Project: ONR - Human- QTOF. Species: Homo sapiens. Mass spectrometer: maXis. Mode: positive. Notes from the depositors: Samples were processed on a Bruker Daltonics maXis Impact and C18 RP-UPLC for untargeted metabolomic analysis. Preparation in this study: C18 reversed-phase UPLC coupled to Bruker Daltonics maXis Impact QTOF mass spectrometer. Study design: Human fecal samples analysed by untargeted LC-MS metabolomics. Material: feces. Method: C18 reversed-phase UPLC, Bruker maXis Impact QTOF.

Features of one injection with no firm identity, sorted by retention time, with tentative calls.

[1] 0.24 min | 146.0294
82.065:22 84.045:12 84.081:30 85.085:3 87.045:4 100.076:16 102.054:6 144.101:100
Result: Small ions: 84.045 C4H6NO+.

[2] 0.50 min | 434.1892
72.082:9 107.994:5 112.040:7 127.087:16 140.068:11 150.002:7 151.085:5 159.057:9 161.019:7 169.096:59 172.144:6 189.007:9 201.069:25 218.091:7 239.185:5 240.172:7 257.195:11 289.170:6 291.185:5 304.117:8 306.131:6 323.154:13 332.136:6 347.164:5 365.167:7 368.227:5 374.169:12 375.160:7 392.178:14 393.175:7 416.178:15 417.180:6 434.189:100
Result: Likely formula C17H31N5O4S2 ([M+H]+, ion C17H32N5O4S2+). A better scan would help confirm this. Estimated probability 0.80.
Peak formulas, by exact mass: 72.082 = C4H10N+ | 107.994 = C2H6NS2+ | 112.040 = C5H6NO2+ | 127.087 = C6H11N2O+ | 150.002 = C7H4NOS+ | 159.057 = C9H7N2O+ | 172.144 = C8H18N3O+ | 189.007 = C4H5N4O3S+ | 240.172 = C12H22N3O2+ | 289.170 = C12H25N4O2S+ | 304.117 = C12H22N3O2S2+ | 306.131 = C12H24N3O2S2+ | 323.154 = C15H23N4O2S+ | 332.136 = C15H26NO3S2+ | 368.227 = C17H30N5O4+ (H2S2 lost) | 374.169 = C15H28N5O2S2+ (C2H4O2 lost) | 392.178 = C15H30N5O3S2+ (C2H2O lost) | 416.178 = C17H30N5O3S2+ (H2O lost) | 434.189 = precursor

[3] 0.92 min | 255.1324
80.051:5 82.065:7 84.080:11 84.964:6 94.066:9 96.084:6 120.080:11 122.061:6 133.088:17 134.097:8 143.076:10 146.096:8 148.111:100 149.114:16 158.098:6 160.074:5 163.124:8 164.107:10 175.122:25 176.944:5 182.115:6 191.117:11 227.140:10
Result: Likely formula C12H18N2O4 ([M+H]+, ion C12H19N2O4+). Estimated probability 0.88.
Ranked candidates for C12H18N2O4 [M+H]+: pyrraline, NC(CCCCn1c(C=O)ccc1CO)C(=O)O (30%) | something else (70%)
Peak formulas, by exact mass: 82.065 = C5H8N+ | 84.080 = C5H10N+ | 94.066 = C6H8N+ | 120.080 = C8H10N+ | 122.061 = C7H8NO+ | 134.097 = C9H12N+ | 146.096 = C10H12N+ | 148.111 = C10H14N+ | 158.098 = C11H12N+ (CH7NO4 lost) | 163.124 = C10H15N2+ (C2H4O4 lost) | 164.107 = C10H14NO+ (C2H5NO3 lost) | 175.122 = C11H15N2+ (CH4O4 lost) | 191.117 = C11H15N2O+ (CH2O2 + H2O lost) | 227.140 = C11H19N2O3+ (CO lost)

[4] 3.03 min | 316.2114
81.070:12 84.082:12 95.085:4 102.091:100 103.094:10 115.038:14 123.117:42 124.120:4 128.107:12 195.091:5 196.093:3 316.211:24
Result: Likely formula C16H29NO5 ([M+H]+, ion C16H30NO5+). Estimated probability 0.89.
Ranked candidates for C16H29NO5 [M+H]+: COC(=O)CCC(=O)OCCN1C(C)(C)CC(O)CC1(C)C (11%) | CC1(C)CC(OC(=O)CCCC(=O)O)CC(C)(C)N1CCO (in silico) (3%) | COC(=O)CCC(=O)OC1CC(C)(C)N(CCO)C(C)(C)C1 (in silico) (3%) | something else (83%)
Peak formulas, by exact mass: 81.070 = C6H9+ | 84.082 = C5H10N+ | 102.091 = C5H12NO+ | 115.038 = C5H7O3+ | 123.117 = C9H15+ | 128.107 = C7H14NO+ | 316.211 = precursor

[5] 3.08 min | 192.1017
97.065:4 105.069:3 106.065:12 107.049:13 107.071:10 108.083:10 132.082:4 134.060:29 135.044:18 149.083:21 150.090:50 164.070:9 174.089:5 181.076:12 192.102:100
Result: Composition C11H14NO2+; not identified further. Likely class: Pyridines and derivatives. Estimated probability 1.00.
Peak formulas, by exact mass: 97.065 = C6H9O+ (C5H5NO lost) | 105.069 = C8H9+ (C3H5NO2 lost) | 106.065 = C7H8N+ (C4H6O2 lost) | 107.049 = C7H7O+ (C4H7NO lost) | 108.083 = C7H10N+ (C4H4O2 lost) | 132.082 = C9H10N+ (C2H4O2 lost) | 134.060 = C8H8NO+ (C3H6O lost) | 135.044 = C8H7O2+ (C3H7N lost) | 164.070 = C9H10NO2+ (C2H4 lost) | 192.102 = precursor

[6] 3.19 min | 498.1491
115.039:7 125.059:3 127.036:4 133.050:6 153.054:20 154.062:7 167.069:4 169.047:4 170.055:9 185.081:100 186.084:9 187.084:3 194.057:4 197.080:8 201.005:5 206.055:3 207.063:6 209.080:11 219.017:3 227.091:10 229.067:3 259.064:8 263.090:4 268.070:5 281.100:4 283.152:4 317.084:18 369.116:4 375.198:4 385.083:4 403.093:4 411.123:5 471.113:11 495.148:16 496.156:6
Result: Small ions: 170.055 C6H8N3O3+, 115.039 C5H7O3+. Tentative formulas, best first: C19H24N5O11+ (85% of fragment height).

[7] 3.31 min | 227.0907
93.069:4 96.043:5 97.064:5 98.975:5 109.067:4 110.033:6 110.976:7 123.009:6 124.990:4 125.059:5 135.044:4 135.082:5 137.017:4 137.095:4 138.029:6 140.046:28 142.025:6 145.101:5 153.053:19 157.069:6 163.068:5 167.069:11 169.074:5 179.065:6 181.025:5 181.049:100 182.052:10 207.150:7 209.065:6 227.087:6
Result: Likely formula C11H14O5 ([M+H]+, ion C11H15O5+). A better scan would help confirm this. Estimated probability 0.86.
Ranked candidates for C11H14O5 [M+H]+: COc1cc(C(=O)CCO)cc(OC)c1O (40%) | 3-hydroxy-1-(3-hydroxy-4,5-dimethoxyphenyl)propan-1-one, COc1cc(C(=O)CCO)cc(O)c1OC (3%) | something else (57%)
Peak formulas, by exact mass: 93.069 = C7H9+ | 97.064 = C6H9O+ | 125.059 = C7H9O2+ | 135.044 = C8H7O2+ (C3H8O3 lost) | 135.082 = C9H11O+ (C2H4O4 lost) | 137.095 = C9H13O+ (C2H2O4 lost) | 167.069 = C9H11O3+ (C2H4O2 lost) | 181.049 = C9H9O4+ (C2H6O lost)

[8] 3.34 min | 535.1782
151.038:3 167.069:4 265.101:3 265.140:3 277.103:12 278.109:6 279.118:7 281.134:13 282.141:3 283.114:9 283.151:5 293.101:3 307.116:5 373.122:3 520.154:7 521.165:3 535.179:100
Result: Losses from the precursor: C6H10O5 to 373.122. Tentative formulas, best first: C33H27O7+ (96% of fragment height).

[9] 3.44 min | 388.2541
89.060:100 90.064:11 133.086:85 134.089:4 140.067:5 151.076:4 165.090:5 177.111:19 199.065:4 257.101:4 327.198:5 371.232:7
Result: Likely Octaethylene glycol, OCCOCCOCCOCCOCCOCCOCCOCCO (C16H34O9, [M+NH4]+). Estimated probability 0.87.
Ranked candidates for C16H34O9 [M+NH4]+: Octaethylene glycol, OCCOCCOCCOCCOCCOCCOCCOCCO (87%) | something else (13%)
Peak formulas, by exact mass: 89.060 = C4H9O2+ | 133.086 = C6H13O3+ | 151.076 = C9H11O2+ | 165.090 = C10H13O2+ | 177.111 = C8H17O4+ | 371.232 = C16H35O9+ (NH3 lost)

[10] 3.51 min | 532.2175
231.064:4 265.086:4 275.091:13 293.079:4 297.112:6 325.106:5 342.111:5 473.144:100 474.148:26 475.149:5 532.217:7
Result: Losses from the precursor: C3H9N to 473.144. Tentative formulas, best first: C20H39NO13P+ (97% of fragment height).

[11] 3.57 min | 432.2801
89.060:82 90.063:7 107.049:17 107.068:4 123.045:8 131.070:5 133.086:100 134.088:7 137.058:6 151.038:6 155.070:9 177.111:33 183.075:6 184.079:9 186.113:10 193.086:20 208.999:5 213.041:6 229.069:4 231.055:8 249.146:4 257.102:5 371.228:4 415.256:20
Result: Likely Nonaethylene glycol, OCCOCCOCCOCCOCCOCCOCCOCCOCCO (C18H38O10, [M+NH4]+). Estimated probability 0.83.
Ranked candidates for C18H38O10 [M+NH4]+: Nonaethylene glycol, OCCOCCOCCOCCOCCOCCOCCOCCOCCO (83%) | something else (17%)
Peak formulas, by exact mass: 89.060 = C4H9O2+ | 107.049 = C7H7O+ | 123.045 = C7H7O2+ | 131.070 = C6H11O3+ | 133.086 = C6H13O3+ | 155.070 = C8H11O3+ | 177.111 = C8H17O4+ | 186.113 = C9H16NO3+ | 193.086 = C11H13O3+ | 371.228 = C16H35O9+ (C2H7NO lost) | 415.256 = C18H39O10+ (NH3 lost)

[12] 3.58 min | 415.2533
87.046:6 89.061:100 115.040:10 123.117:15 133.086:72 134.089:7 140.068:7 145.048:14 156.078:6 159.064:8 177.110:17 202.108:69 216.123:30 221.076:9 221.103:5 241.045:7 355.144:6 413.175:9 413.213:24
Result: [M+H]+ of C18H38O10; best candidate, uncertain: Nonaethylene glycol, OCCOCCOCCOCCOCCOCCOCCOCCOCCO. Estimated probability 0.66.
Ranked candidates for C18H38O10 [M+H]+: Nonaethylene glycol, OCCOCCOCCOCCOCCOCCOCCOCCOCCO (66%) | something else (34%)
Peak formulas, by exact mass: 87.046 = C4H7O2+ | 89.061 = C4H9O2+ | 115.040 = C5H7O3+ | 123.117 = C9H15+ | 133.086 = C6H13O3+ | 221.103 = C9H17O6+

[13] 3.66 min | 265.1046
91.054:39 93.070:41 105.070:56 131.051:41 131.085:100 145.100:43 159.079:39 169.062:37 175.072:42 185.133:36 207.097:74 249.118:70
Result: Likely formula C12H18O5 ([M+Na]+, ion C12H18NaO5+). This ion alone may not settle the call. Estimated probability 0.84.
Peak formulas, by exact mass: 91.054 = C7H7+ | 93.070 = C7H9+ | 105.070 = C8H9+ | 131.085 = C10H11+ | 159.079 = C9H12NaO+ | 175.072 = C9H12NaO2+ (C3H6O3 lost)

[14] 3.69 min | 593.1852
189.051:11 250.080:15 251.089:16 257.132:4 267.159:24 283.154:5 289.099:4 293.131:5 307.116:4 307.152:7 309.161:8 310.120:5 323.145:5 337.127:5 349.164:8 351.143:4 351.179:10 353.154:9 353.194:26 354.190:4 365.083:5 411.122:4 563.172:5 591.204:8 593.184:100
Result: Likely formula C26H34O14 ([M+Na]+, ion C26H34NaO14+). A better scan would help confirm this. Estimated probability 0.90.
Ranked candidates for C26H34O14 [M+Na]+: COc1cc(C(=O)OCC2OC(Oc3c(OC)cc(CC(O)CO)cc3OC)C(O)C(O)C2O)cc(OC)c1O (in silico) (18%) | something else (82%)
Peak formulas, by exact mass: 189.051 = C9H10NaO3+ | 251.089 = C11H16NaO5+ | 365.083 = C15H18NaO9+ | 563.172 = C25H32NaO13+ (CH2O lost) | 593.184 = precursor

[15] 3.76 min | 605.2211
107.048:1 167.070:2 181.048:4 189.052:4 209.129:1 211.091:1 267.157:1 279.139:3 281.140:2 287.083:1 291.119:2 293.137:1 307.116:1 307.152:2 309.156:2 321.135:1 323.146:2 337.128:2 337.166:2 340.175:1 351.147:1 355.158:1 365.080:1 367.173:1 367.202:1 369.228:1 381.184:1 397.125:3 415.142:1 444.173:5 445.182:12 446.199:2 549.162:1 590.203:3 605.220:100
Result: Tentative composition C28H38NaO13+. Estimated probability 0.56.
Peak formulas, by exact mass: 181.048 = C7H10NaO4+ | 189.052 = C9H10NaO3+ | 267.157 = C13H24NaO4+ | 281.140 = C15H21O5+ | 309.156 = C13H25O8+ | 321.135 = C17H21O6+ | 351.147 = C18H23O7+ | 397.125 = C20H22NaO7+ | 445.182 = C22H30NaO8+ | 549.162 = C24H30NaO13+ (C4H8 lost) | 605.220 = precursor

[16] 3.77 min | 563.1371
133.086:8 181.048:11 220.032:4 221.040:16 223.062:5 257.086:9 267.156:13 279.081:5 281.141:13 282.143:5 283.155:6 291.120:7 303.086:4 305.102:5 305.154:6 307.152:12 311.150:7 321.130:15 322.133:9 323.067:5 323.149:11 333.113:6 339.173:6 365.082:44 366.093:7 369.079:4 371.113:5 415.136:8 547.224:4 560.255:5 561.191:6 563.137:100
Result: Tentatively COc1cc(C(=O)OCC2OC(Oc3c(OC)cc(C(=O)O)cc3OC)C(O)C(O)C2O)cc(OC)c1O or a related isomer (C24H28O14, [M+Na]+). A better scan would help confirm this. Estimated probability 0.50.
Ranked candidates for C24H28O14 [M+Na]+: COc1cc(C(=O)OCC2OC(Oc3c(OC)cc(C(=O)O)cc3OC)C(O)C(O)C2O)cc(OC)c1O (27%) | COc1cc(C(=O)OCC2OC(OC(=O)c3cc(OC)c(O)c(OC)c3)C(O)C(O)C2O)cc(OC)c1O (12%) | something else (61%)
Peak formulas, by exact mass: 133.086 = C6H13O3+ | 223.062 = C11H11O5+ | 257.086 = C8H17O9+ | 281.141 = C15H21O5+ | 283.155 = C15H23O5+ | 321.130 = C15H22NaO6+ | 563.137 = precursor
